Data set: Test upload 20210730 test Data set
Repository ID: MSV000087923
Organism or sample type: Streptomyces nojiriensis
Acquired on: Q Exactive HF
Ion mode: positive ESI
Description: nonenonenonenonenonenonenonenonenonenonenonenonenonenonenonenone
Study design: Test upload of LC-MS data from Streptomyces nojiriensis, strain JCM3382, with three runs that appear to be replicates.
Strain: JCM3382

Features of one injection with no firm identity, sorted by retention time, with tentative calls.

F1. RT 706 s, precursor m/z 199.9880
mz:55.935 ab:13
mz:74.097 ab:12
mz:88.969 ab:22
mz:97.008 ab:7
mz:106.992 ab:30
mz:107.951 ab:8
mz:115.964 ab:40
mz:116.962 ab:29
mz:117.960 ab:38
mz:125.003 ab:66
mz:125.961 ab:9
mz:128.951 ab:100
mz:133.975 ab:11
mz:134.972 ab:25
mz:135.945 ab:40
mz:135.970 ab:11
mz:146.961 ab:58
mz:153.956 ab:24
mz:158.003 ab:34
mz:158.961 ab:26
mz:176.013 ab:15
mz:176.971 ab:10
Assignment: Probably not a sample metabolite as such: iron adduct ion, FeC5H8N2O3+. (p = 0.95)

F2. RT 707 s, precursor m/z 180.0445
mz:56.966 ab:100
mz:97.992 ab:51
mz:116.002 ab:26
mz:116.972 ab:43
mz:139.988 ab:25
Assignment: Probably not a sample metabolite as such: calcium adduct ion, CaC6H10N3O+. (p = 0.94)

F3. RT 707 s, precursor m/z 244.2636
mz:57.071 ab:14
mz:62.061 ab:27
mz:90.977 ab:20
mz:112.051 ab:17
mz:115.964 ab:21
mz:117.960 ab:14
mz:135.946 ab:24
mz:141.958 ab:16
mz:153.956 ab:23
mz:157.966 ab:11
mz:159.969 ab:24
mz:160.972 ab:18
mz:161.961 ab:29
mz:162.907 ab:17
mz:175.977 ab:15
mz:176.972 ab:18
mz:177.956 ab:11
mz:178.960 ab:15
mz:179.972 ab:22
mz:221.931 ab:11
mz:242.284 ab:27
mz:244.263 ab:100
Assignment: Ion formula probably C15H34NO+. Much of the strong signal is not assigned to this ion.

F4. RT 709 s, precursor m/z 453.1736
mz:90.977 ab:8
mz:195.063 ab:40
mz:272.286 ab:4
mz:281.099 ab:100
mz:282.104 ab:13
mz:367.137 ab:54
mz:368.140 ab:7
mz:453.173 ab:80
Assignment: Main product ions: 367.137 C16H24NaO8+, 281.099 C12H18NaO6+, 195.063 C8H12NaO4+. Tentatively CC1CC(=O)OC(C)CC(=O)OC(C)CC(=O)OC(C)CC(=O)OC(C)CC(=O)O1 (C20H30O10, [M+Na]+). Likely class: Carboxylic acids and derivatives. (p = 0.51).
Possible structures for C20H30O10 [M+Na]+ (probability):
- 51% CC1CC(=O)OC(C)CC(=O)OC(C)CC(=O)OC(C)CC(=O)OC(C)CC(=O)O1
- 4% CCC1OC(=O)C(CC)OC(=O)C(CC)OC(=O)C(CC)OC(=O)C(CC)OC1=O
- 45% something else

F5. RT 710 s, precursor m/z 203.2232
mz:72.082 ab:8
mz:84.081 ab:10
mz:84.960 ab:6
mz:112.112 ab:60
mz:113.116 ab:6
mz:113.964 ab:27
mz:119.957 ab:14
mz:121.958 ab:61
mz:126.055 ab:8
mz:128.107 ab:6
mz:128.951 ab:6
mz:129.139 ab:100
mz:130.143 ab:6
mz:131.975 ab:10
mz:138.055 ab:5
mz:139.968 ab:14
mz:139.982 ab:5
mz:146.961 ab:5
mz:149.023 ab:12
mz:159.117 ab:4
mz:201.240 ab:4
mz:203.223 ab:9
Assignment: Main product ions: 129.139 C7H17N2+, 84.081 C5H10N+. Likely Spermine, NCCCNCCCCNCCCN (C10H26N4, [M+H]+). Much of the strong signal is not assigned to this ion.

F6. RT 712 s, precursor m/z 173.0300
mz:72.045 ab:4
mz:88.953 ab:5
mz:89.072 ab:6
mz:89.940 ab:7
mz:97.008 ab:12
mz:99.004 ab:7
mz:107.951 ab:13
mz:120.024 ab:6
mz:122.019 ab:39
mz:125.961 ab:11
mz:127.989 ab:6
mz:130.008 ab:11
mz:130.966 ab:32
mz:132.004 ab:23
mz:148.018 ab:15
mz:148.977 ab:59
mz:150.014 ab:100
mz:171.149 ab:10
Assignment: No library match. Formula: undetermined.

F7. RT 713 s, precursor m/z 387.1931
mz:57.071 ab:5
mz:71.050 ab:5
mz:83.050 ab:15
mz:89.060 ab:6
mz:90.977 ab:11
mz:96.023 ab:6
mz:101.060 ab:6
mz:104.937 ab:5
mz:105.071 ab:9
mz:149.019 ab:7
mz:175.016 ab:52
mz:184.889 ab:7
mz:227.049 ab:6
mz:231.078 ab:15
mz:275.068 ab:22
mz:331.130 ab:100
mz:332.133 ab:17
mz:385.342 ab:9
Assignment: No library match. Formula candidates: C19H32O6P+ 0.32. Precursor loses C4H8 to 331.130. Fragments with one fitting formula: 105.071 C8H9+, 101.060 C5H9O2+, 89.060 C4H9O2+.

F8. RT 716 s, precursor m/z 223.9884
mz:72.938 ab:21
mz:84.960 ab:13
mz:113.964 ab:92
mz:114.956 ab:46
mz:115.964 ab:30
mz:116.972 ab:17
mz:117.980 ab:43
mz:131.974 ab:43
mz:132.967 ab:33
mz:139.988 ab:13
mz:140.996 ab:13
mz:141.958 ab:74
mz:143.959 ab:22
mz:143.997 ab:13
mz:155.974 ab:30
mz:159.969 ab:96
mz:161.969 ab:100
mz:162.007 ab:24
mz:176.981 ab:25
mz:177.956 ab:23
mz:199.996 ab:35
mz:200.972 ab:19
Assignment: Reads as inorganic or metal-containing ion. (p = 0.80)

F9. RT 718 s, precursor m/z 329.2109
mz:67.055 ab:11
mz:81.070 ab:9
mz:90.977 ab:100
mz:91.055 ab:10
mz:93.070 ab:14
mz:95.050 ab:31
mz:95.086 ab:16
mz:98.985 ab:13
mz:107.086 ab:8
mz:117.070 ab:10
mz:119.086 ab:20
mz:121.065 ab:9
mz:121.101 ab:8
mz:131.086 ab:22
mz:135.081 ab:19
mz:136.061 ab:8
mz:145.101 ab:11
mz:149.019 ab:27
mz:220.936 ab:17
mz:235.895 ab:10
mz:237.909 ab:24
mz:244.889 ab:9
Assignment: Ion formula probably C21H29O3+. Much of the strong signal is not assigned to this ion.

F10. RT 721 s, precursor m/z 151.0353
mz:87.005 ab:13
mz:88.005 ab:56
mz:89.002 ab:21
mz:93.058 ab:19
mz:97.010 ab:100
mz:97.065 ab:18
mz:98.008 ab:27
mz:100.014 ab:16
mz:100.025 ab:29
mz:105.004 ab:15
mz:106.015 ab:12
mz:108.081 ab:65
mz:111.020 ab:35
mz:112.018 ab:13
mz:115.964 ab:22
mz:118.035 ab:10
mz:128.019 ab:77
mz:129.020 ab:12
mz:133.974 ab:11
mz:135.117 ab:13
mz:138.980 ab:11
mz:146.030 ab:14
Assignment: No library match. Formula: undetermined. Precursor loses CH3NO to 106.015.

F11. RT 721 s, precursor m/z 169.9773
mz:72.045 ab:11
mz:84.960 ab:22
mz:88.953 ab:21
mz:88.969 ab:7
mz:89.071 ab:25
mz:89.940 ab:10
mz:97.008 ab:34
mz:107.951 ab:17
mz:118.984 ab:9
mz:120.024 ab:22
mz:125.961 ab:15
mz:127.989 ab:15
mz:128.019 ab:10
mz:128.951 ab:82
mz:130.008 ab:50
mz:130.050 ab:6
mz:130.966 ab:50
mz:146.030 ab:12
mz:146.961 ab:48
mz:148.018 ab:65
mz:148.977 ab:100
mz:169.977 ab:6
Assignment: Probably not a sample metabolite as such: iron adduct ion, FeC4H6N2O2+. (p = 0.97)

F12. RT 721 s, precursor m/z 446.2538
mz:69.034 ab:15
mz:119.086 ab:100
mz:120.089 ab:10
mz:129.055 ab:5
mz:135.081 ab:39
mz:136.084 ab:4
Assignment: Ion C25H36NO6+, likely [M+NH4]+ of C25H32O6; structure open. (p = 0.88).
Possible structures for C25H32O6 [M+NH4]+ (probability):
- 13% Cc1ccc(C2OC(C(O)CO)C3OC(c4ccc(C)c(C)c4)OC(C)C3O2)cc1C
- 9% Cc1ccc(C2OC3COC(c4ccc(C(C)C)cc4)OC3C(C(O)CO)O2)cc1C
- 5% Cc1ccc(C2OCC3OC(c4ccc(C(C)C)cc4)OC(C(O)CO)C3O2)cc1C
- 73% something else

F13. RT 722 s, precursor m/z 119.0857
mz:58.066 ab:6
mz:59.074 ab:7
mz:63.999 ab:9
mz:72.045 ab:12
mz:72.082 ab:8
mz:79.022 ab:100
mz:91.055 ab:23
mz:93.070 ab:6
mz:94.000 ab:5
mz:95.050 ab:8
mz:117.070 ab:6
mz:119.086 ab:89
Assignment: Ion formula probably C9H11+.

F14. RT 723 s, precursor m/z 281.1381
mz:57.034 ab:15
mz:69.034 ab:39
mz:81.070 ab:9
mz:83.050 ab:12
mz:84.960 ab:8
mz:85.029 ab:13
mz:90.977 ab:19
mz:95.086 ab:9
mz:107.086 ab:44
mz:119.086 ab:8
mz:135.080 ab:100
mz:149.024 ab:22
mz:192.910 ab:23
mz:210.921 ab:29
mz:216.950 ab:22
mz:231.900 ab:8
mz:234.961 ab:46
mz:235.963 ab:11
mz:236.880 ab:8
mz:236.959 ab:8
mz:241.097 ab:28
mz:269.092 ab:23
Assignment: Ion formula probably C15H21O5+. (p = 0.67)

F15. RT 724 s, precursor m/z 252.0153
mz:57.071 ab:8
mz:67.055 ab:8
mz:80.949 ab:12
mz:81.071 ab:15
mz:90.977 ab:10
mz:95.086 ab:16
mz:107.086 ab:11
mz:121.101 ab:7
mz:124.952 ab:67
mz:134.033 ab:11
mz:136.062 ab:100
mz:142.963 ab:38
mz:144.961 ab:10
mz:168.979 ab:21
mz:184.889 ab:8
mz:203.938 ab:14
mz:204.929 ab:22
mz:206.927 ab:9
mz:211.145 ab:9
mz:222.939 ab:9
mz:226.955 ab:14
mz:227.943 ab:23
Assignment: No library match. Formula: undetermined.
